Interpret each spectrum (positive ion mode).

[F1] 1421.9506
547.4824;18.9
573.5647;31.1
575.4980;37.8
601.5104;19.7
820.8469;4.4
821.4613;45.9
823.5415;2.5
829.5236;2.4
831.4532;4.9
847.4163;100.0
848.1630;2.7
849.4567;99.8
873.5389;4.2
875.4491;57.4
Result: Best ion formula, uncertain: C77H140NaO17P2+. This ion alone may not settle the call. Much of the strong signal is not assigned to this ion. Elutes at 1485 s.

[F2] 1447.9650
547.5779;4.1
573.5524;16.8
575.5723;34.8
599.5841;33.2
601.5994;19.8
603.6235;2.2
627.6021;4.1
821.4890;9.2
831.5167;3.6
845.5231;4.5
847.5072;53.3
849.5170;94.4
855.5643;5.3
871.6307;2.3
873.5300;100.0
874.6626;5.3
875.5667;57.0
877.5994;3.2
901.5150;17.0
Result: Best ion formula, uncertain: C79H142NaO17P2+. This ion alone may not settle the call. Much of the strong signal is not assigned to this ion. Elutes at 1490 s.

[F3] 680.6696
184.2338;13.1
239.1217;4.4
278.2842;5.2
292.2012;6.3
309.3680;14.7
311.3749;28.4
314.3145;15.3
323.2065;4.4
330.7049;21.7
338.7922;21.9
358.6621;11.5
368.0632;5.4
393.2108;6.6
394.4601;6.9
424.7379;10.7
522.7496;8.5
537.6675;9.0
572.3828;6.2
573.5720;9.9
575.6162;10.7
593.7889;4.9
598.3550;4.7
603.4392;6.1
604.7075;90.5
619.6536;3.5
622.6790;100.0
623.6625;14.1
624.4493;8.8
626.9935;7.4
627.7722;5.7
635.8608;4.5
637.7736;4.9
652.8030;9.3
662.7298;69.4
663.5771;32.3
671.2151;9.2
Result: Reads as inorganic or metal-containing ion. Elutes at 1481 s.

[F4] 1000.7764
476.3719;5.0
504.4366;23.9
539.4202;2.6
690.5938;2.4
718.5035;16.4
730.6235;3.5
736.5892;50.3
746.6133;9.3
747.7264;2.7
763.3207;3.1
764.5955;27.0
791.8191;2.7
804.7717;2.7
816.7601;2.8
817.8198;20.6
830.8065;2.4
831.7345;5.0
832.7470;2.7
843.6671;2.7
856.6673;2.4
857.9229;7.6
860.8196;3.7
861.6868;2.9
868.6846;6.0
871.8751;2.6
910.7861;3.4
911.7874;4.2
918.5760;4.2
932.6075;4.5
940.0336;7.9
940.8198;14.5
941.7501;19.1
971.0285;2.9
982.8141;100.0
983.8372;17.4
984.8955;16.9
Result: Best ion formula, uncertain: C60H107NO8P+. A better scan would help confirm this. Elutes at 1497 s.

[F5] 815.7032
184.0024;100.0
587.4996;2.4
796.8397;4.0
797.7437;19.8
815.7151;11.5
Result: Best ion formula, uncertain: C47H96N2O6P+. Elutes at 1487 s.

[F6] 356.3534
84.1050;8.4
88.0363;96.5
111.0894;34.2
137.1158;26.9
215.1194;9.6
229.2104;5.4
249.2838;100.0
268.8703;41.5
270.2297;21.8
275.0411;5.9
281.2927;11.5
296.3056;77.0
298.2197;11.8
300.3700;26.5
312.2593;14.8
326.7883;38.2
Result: Best ion formula, uncertain: C22H46NO2+. Much of the strong signal is not assigned to this ion. Elutes at 1489 s.

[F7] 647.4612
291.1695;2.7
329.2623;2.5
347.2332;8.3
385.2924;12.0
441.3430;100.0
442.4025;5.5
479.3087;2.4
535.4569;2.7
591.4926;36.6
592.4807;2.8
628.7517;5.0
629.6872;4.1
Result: Ion formula C42H64O3P+; adduct and structure open. A better scan would help confirm this. Much of the strong signal is not assigned to this ion. Elutes at 1495 s.

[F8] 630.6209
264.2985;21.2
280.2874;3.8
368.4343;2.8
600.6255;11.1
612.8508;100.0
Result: Ion formula C42H80NO2+; adduct and structure open. A better scan would help confirm this. Much of the strong signal is not assigned to this ion. Elutes at 1484 s.

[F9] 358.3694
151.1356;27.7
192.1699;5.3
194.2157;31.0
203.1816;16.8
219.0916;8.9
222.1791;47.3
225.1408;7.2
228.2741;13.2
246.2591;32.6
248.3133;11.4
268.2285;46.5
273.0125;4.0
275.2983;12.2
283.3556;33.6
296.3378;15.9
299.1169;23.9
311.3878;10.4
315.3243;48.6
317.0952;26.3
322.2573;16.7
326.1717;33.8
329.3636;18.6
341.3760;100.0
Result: Best ion formula, uncertain: C22H48NO2+. Much of the strong signal is not assigned to this ion. Elutes at 1483 s.

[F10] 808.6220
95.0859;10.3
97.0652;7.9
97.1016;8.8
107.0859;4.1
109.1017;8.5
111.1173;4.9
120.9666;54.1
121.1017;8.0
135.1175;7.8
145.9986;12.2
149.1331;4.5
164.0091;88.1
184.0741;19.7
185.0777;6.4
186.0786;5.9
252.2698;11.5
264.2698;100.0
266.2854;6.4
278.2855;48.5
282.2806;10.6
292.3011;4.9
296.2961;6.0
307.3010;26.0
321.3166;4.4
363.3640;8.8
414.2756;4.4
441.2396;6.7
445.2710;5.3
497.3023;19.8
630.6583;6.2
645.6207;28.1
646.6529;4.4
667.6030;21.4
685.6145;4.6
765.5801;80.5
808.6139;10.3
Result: Best ion formula, uncertain: C45H88NNaO7P+. This ion alone may not settle the call. Elutes at 1499 s.
Peak formulas, by exact mass: 95.0859 = C7H11+ | 97.0652 = C6H9O+ | 97.1016 = C7H13+ | 107.0859 = C8H11+ | 109.1017 = C8H13+ | 111.1173 = C8H15+ | 121.1017 = C9H13+ | 135.1175 = C10H15+ | 145.9986 = C2H6NNaO3P+ | 149.1331 = C11H17+ | 164.0091 = C2H8NNaO4P+ | 252.2698 = C17H34N+ | 264.2698 = C18H34N+ | 266.2854 = C18H36N+ | 278.2855 = C19H36N+ | 282.2806 = C18H36NO+ | 292.3011 = C20H38N+ | 296.2961 = C19H38NO+ | 307.3010 = C21H39O+ | 321.3166 = C22H41O+ | 363.3640 = C25H47O+ | 414.2756 = C20H42NNaO4P+ | 441.2396 = C21H39NaO6P+ | 445.2710 = C21H43NaO6P+ | 497.3023 = C25H47NaO6P+ | 630.6583 = C43H84NO+ | 646.6529 = C43H84NO2+ | 667.6030 = C43H80NaO3+ | 685.6145 = C43H82NaO4+ | 765.5801 = C43H83NaO7P+ (C2H5N lost) | 808.6139 = C45H88NNaO7P+ (precursor)

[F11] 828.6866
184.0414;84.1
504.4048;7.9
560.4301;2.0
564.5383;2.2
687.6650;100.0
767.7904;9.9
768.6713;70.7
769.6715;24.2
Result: Best ion formula, uncertain: C48H95NO7P+. Elutes at 1494 s.

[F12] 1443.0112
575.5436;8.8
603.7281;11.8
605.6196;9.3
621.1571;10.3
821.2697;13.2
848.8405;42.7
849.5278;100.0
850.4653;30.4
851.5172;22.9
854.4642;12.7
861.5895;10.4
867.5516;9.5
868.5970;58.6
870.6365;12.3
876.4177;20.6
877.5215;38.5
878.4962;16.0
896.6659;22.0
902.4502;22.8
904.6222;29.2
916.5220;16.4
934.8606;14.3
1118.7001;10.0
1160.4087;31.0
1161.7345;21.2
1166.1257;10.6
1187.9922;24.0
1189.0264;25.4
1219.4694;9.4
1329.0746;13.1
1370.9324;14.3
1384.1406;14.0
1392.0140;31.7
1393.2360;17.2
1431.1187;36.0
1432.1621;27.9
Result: Best ion formula, uncertain: C79H146NO17P2+. Much of the strong signal is not assigned to this ion. Elutes at 1489 s.

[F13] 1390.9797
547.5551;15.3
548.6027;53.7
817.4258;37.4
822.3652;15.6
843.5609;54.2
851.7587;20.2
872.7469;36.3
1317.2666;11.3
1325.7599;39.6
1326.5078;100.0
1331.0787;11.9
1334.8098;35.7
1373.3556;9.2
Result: Best ion formula, uncertain: C75H142NO17P2+. A better scan would help confirm this. Much of the strong signal is not assigned to this ion. Elutes at 1479 s.

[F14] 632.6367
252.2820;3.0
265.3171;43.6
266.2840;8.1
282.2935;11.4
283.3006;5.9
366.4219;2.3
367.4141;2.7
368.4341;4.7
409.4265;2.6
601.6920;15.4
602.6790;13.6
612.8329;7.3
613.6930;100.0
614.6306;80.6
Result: Ion formula C42H82NO2+; adduct and structure open. A better scan would help confirm this. Much of the strong signal is not assigned to this ion. Elutes at 1477 s.

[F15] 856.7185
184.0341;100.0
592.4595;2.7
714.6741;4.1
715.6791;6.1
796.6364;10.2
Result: Best ion formula, uncertain: C50H99NO7P+. A better scan would help confirm this. Much of the strong signal is not assigned to this ion. Elutes at 1496 s.

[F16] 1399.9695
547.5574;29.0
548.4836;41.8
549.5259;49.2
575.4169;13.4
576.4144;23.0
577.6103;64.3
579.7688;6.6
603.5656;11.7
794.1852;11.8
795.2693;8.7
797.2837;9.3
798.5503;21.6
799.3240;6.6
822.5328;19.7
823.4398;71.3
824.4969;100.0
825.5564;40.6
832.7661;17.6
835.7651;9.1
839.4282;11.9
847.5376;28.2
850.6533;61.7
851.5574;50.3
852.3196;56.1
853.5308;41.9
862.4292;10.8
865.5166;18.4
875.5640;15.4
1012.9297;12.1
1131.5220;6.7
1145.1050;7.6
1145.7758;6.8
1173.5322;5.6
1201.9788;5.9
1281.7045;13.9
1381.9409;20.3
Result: Best ion formula, uncertain: C77H141O17P2+. This ion alone may not settle the call. Much of the strong signal is not assigned to this ion. Elutes at 1485 s.

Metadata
Sample origin: Homo sapiens
MS platform: LTQ Orbitrap Velos
Strain: HEK293T
Material: cells
Time: 48 h
Treatment: viral protein orf9c plasmid
Dataset: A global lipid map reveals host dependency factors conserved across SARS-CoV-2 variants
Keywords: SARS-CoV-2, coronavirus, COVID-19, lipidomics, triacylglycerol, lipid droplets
